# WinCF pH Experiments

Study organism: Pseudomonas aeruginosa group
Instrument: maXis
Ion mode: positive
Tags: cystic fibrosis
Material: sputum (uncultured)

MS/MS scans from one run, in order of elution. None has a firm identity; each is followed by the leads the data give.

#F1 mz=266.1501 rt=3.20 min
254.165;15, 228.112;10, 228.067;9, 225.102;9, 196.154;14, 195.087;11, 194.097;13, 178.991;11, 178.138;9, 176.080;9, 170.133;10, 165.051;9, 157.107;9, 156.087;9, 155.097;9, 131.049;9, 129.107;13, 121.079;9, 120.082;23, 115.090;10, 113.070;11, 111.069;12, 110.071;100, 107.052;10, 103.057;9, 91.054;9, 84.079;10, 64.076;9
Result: Small ions: 91.054 C7H7+.

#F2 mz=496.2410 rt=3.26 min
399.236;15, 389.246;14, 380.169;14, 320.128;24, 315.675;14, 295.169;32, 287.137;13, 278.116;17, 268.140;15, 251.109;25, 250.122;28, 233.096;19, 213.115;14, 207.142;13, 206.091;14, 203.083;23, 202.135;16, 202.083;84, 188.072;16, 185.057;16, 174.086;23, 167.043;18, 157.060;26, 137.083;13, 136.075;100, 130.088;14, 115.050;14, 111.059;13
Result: Small ions: 174.086 C6H12N3O3+, 157.060 C6H9N2O3+, 115.050 C4H7N2O2+.

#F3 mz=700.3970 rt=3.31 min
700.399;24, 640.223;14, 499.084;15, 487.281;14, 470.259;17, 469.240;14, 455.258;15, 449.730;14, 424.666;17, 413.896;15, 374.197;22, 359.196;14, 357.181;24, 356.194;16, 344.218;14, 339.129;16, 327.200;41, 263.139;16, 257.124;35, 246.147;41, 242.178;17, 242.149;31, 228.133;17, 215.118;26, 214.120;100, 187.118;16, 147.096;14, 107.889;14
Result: Unassigned.
